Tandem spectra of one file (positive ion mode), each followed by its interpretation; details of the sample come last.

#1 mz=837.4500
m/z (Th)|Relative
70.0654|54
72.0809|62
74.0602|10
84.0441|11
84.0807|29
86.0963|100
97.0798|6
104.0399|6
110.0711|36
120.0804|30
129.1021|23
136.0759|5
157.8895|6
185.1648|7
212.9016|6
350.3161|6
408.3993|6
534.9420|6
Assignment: Fragments with one fitting formula: 136.0759 C8H10NO+, 129.1021 C6H13N2O+, 120.0804 C8H10N+, 110.0711 C5H8N3+, 86.0963 C5H12N+, 84.0807 C5H10N+, 84.0441 C4H6NO+, 74.0602 C3H8NO+, 72.0809 C4H10N+, 70.0654 C4H8N+. Eluted at 253 s.

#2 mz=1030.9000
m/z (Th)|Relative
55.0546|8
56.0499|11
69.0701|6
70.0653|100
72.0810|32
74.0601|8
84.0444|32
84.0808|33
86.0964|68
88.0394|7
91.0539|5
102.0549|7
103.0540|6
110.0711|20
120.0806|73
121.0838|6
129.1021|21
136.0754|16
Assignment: Fragments with one fitting formula: 136.0754 C8H10NO+, 129.1021 C6H13N2O+, 120.0806 C8H10N+, 110.0711 C5H8N3+, 103.0540 C8H7+, 102.0549 C4H8NO2+, 88.0394 C3H6NO2+, 86.0964 C5H12N+, 84.0808 C5H10N+, 84.0444 C4H6NO+, 74.0601 C3H8NO+, 72.0810 C4H10N+, 70.0653 C4H8N+, 69.0701 C5H9+, 56.0499 C3H6N+, 55.0546 C4H7+. Eluted at 271 s.

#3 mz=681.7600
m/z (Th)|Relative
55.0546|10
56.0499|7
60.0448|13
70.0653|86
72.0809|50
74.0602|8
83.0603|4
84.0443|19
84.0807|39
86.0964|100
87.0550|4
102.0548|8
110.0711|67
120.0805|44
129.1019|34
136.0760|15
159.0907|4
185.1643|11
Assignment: Fragments with one fitting formula: 136.0760 C8H10NO+, 129.1019 C6H13N2O+, 120.0805 C8H10N+, 110.0711 C5H8N3+, 102.0548 C4H8NO2+, 86.0964 C5H12N+, 84.0807 C5H10N+, 84.0443 C4H6NO+, 74.0602 C3H8NO+, 72.0809 C4H10N+, 70.0653 C4H8N+, 60.0448 C2H6NO+, 56.0499 C3H6N+, 55.0546 C4H7+. Eluted at 271 s.

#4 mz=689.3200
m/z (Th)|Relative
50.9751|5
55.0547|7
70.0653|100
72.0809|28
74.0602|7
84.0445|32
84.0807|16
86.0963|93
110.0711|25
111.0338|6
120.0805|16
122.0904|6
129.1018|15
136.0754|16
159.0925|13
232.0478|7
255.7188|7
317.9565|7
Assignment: Formula candidates: C25H49N6O16+, score 0.14. Fragments with one fitting formula: 136.0754 C8H10NO+, 129.1018 C6H13N2O+, 120.0805 C8H10N+, 110.0711 C5H8N3+, 86.0963 C5H12N+, 84.0807 C5H10N+, 84.0445 C4H6NO+, 74.0602 C3H8NO+, 72.0809 C4H10N+, 70.0653 C4H8N+, 55.0547 C4H7+. Eluted at 304 s.

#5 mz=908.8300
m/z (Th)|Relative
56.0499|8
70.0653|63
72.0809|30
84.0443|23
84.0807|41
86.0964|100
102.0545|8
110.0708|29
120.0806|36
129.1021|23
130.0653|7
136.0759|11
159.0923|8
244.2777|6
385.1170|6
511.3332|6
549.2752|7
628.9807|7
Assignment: Fragments with one fitting formula: 136.0759 C8H10NO+, 130.0653 C9H8N+, 129.1021 C6H13N2O+, 120.0806 C8H10N+, 110.0708 C5H8N3+, 102.0545 C4H8NO2+, 86.0964 C5H12N+, 84.0807 C5H10N+, 84.0443 C4H6NO+, 72.0809 C4H10N+, 70.0653 C4H8N+, 56.0499 C3H6N+. Eluted at 317 s.

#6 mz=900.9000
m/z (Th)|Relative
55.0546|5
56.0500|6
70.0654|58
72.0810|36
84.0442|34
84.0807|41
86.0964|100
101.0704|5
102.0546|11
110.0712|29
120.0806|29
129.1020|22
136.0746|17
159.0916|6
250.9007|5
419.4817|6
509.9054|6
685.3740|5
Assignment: Fragments with one fitting formula: 159.0916 C10H11N2+, 129.1020 C6H13N2O+, 120.0806 C8H10N+, 110.0712 C5H8N3+, 102.0546 C4H8NO2+, 101.0704 C4H9N2O+, 86.0964 C5H12N+, 84.0807 C5H10N+, 84.0442 C4H6NO+, 72.0810 C4H10N+, 70.0654 C4H8N+. Eluted at 317 s.

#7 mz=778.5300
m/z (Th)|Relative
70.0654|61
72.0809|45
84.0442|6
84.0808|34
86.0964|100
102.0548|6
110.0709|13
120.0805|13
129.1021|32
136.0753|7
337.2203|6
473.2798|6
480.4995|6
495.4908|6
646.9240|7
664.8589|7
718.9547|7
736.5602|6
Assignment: Fragments with one fitting formula: 136.0753 C8H10NO+, 129.1021 C6H13N2O+, 120.0805 C8H10N+, 110.0709 C5H8N3+, 102.0548 C4H8NO2+, 86.0964 C5H12N+, 84.0808 C5H10N+, 84.0442 C4H6NO+, 72.0809 C4H10N+, 70.0654 C4H8N+. Eluted at 323 s.

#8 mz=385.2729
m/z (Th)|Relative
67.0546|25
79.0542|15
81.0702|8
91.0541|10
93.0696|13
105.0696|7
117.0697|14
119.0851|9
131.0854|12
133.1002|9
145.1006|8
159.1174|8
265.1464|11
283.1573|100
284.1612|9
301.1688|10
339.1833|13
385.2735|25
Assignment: Tentative composition C25H37O3+. Some main peaks are unassigned, so the spectrum may be mixed. Eluted at 387 s.

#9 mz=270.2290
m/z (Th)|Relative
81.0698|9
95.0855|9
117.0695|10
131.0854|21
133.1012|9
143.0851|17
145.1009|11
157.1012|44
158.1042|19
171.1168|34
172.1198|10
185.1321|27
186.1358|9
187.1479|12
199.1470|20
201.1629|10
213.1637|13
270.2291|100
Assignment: Composition C20H29+; not identified further. What was isolated is the M+1 isotope of that ion. Eluted at 444 s.

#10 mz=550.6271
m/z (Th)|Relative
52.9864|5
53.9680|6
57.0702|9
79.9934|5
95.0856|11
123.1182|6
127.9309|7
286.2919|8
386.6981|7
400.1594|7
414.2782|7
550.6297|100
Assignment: Composition C38H80N+; not identified further. Eluted at 679 s.

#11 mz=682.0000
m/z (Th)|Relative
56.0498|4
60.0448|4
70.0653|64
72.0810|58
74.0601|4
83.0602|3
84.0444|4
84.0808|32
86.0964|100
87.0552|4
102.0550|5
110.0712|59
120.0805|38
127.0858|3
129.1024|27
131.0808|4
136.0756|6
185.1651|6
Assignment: Fragments with one fitting formula: 136.0756 C8H10NO+, 129.1024 C6H13N2O+, 120.0805 C8H10N+, 110.0712 C5H8N3+, 86.0964 C5H12N+, 84.0808 C5H10N+, 72.0810 C4H10N+, 70.0653 C4H8N+. Eluted at 720 s.

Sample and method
Source: Mus musculus
Acquired on: Q Exactive
Preparation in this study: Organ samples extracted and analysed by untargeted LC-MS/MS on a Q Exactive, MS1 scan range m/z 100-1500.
Sex: female
Dataset: ABX 3D Mouse Plates 22-28
Tags: 3DMouse
